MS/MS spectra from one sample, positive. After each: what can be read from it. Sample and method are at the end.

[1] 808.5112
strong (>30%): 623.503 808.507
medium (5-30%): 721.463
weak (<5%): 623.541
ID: Ion formula probably C44H75NO10P+. Elutes at 5.3 min.

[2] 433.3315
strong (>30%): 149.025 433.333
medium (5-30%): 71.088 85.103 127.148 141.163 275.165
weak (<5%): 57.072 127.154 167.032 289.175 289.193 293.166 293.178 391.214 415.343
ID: Ion C27H45O4+, likely [M+H]+ of C27H44O4; structure open. Class: Benzene and substituted derivatives. Elutes at 4.9 min.
Peak formulas, by exact mass: 433.333: C27H45O4+ precursor; 293.178: C17H25O4+; 275.165: C17H23O3+; 149.025: C8H5O3+; 141.163: C10H21+; 127.148: C9H19+; 85.103: C6H13+
Structure candidates for C27H44O4 [M+H]+, most likely first: 0.30 2-O-decyl 1-O-nonyl benzene-1,2-dicarboxylate, CCCCCCCCCCOC(=O)c1ccccc1C(=O)OCCCCCCCCC; 0.03 CC(C)CCCCCCCOC(=O)c1ccccc1C(=O)OCCCCCCC(C)C; 0.03 CC(CCCOC(=O)c1ccccc1C(=O)OCCC(C)CC(C)(C)C)CC(C)(C)C (in silico); 0.64 other

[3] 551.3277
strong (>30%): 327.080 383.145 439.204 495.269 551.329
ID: [M+H]+ of C34H47O4P; best candidate, uncertain: bis(2,4-ditert-butylphenyl) phenyl phosphate, CC(C)(C)c1ccc(OP(=O)(Oc2ccccc2)Oc2ccc(C(C)(C)C)cc2C(C)(C)C)c(C(C)(C)C)c1. Class: Organic phosphoric acids and derivatives. Elutes at 5.5 min.
Peak formulas, by exact mass: 551.329: C34H48O4P+ precursor; 495.269: C30H40O4P+; 439.204: C26H32O4P+; 383.145: C22H24O4P+; 327.080: C18H16O4P+
Structure candidates for C34H47O4P [M+H]+, most likely first: 0.55 bis(2,4-ditert-butylphenyl) phenyl phosphate, CC(C)(C)c1ccc(OP(=O)(Oc2ccccc2)Oc2ccc(C(C)(C)C)cc2C(C)(C)C)c(C(C)(C)C)c1; 0.45 other

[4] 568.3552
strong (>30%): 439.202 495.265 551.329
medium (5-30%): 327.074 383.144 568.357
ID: Ion C34H51NO4P+, likely [M+NH4]+ of C34H47O4P; structure open. Elutes at 5.5 min.
Peak formulas, by exact mass: 568.357: C34H51NO4P+ precursor; 551.329: C34H48O4P+; 495.265: C30H40O4P+; 439.202: C26H32O4P+; 383.144: C22H24O4P+
Structure candidates for C34H47O4P [M+NH4]+, most likely first: 0.22 bis(2,4-ditert-butylphenyl) phenyl phosphate, CC(C)(C)c1ccc(OP(=O)(Oc2ccccc2)Oc2ccc(C(C)(C)C)cc2C(C)(C)C)c(C(C)(C)C)c1; 0.12 CC(C)(C)c1ccc(OP(=O)(Oc2ccc(C(C)(C)C)cc2)Oc2ccc(C(C)(C)C)cc2C(C)(C)C)cc1 (in silico); 0.66 other

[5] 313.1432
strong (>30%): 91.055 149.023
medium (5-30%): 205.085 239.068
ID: Likely Benzyl butyl phthalate, CCCCOC(=O)c1ccccc1C(=O)OCc1ccccc1 or a close isomer (C19H20O4, [M+H]+). Elutes at 4.9 min.
Peak formulas, by exact mass: 205.085: C12H13O3+; 149.023: C8H5O3+; 91.055: C7H7+
Structure candidates for C19H20O4 [M+H]+, most likely first: 0.45 Benzyl butyl phthalate, CCCCOC(=O)c1ccccc1C(=O)OCc1ccccc1; 0.55 other

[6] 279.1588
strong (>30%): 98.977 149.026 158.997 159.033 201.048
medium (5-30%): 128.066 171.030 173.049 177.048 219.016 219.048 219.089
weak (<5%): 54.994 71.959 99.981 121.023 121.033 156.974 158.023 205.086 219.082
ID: Reads as calcium adduct ion (CaC10H27N2O4+). Elutes at 5.0 min.

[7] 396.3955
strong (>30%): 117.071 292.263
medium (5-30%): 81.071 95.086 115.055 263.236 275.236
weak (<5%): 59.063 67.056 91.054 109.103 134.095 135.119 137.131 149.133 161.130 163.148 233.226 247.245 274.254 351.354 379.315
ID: Low-mass fragments fit 117.071 C9H9+, 115.055 C9H7+, 95.086 C7H11+, 81.071 C6H9+. No formula scored well. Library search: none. Elutes at 4.5 min.

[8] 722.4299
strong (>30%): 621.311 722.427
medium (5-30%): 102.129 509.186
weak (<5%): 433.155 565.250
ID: Low-mass fragments fit 102.129 C6H16N+. Ranked ion formulas (unconfirmed): C35H64NO14+ (95% of fragment height). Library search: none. Elutes at 4.6 min.

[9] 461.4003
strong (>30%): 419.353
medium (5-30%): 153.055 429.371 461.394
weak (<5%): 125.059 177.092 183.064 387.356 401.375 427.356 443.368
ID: [M+H]+ of C30H52O3; a weak lead is 2-methoxy-6-tricosylcyclohexa-2,5-diene-1,4-dione, CCCCCCCCCCCCCCCCCCCCCCCC1=CC(=O)C=C(OC)C1=O or something close to it. Elutes at 5.0 min.
Peak formulas, by exact mass: 429.371: C29H49O2+; 419.353: C27H47O3+; 153.055: C8H9O3+
Structure candidates for C30H52O3 [M+H]+, most likely first: 0.69 2-methoxy-6-tricosylcyclohexa-2,5-diene-1,4-dione, CCCCCCCCCCCCCCCCCCCCCCCC1=CC(=O)C=C(OC)C1=O; 0.31 other

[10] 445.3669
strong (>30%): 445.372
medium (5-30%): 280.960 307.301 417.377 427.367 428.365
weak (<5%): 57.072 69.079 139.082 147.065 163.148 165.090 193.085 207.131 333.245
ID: Ion formula C29H49O3+; adduct and structure open. This scan alone may not settle the call. Elutes at 4.9 min.
Peak formulas, by exact mass: 445.372: C29H49O3+ precursor; 417.377: C28H49O2+; 333.245: C21H33O3+; 307.301: C21H39O+; 193.085: C11H13O3+; 165.090: C10H13O2+; 163.148: C12H19+
Structure candidates for C29H48O3 [M+H]+, most likely first: 0.09 CC(=O)Oc1cc(C)c2c(c1)CCC(C)(CCCC(C)CCCC(C)CCCC(C)C)O2; 0.04 CC(=CCC1=C(C)C(=O)C2(C)OC2(C)C1=O)CCCC(C)CCCC(C)CCCC(C)C; 0.87 other

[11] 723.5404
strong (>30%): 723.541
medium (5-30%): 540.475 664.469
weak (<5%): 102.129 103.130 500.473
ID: Probably SM 34:2;O2, C39H77N2O6P, as [M+Na]+. Elutes at 5.1 min.
Peak formulas, by exact mass: 723.541: C39H77N2NaO6P+ precursor; 664.469: C36H68NNaO6P+

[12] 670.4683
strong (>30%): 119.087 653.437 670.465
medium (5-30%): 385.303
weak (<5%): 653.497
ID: Ion C40H64NO7+, likely [M+NH4]+ of C40H60O7; structure open. Elutes at 5.4 min.
Peak formulas, by exact mass: 670.465: C40H64NO7+ precursor; 653.437: C40H61O7+; 119.087: C9H11+
Structure candidates for C40H60O7 [M+NH4]+, most likely first: 0.30 CCCCCCCCCCCCCCCCCC(=O)OCC(O)C1OC(c2ccc(C)cc2)OC2COC(c3ccc(C)cc3)OC21; 0.03 CCCCCCCCCCCCCCCCCC(=O)OCC(O)C1OC(c2ccc(C)c(C)c2)OC2COC(c3ccccc3)OC21 (in silico); 0.03 CCCCCCCCCCCCCCCC(=O)OCC(O)C1OC(c2ccc(CC)cc2)OC2COC(c3ccc(CC)cc3)OC21 (in silico); 0.64 other

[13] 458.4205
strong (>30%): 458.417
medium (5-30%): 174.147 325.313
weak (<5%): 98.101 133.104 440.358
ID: Ion formula C27H56NO4+; adduct and structure open. This scan alone may not settle the call. Elutes at 4.9 min.

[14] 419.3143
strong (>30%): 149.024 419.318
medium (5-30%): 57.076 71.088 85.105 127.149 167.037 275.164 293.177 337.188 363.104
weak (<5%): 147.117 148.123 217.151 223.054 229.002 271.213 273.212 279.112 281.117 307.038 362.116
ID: Ion formula C26H43O4+; adduct and structure open. This scan alone may not settle the call. Elutes at 4.6 min.
Peak formulas, by exact mass: 419.318: C26H43O4+ precursor; 293.177: C17H25O4+; 275.164: C17H23O3+; 149.024: C8H5O3+; 147.117: C11H15+; 127.149: C9H19+
Structure candidates for C26H42O4 [M+H]+, most likely first: 0.08 Octyl decyl phthalate, CCCCCCCCCCOC(=O)c1ccccc1C(=O)OCCCCCCCC; 0.05 Diisononyl phthalate, CC(C)CCCCCCOC(=O)c1ccccc1C(=O)OCCCCCCC(C)C; 0.87 other

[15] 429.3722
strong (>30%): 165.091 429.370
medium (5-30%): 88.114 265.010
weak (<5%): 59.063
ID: Ion formula probably C29H49O2+. Elutes at 5.1 min.
Peak formulas, by exact mass: 429.370: C29H49O2+ precursor; 165.091: C10H13O2+

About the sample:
Organism: Homo sapiens
Time: 7 days
Method: positive ion mode
Dose: 1 uM
Material: white adipose tissue
Title: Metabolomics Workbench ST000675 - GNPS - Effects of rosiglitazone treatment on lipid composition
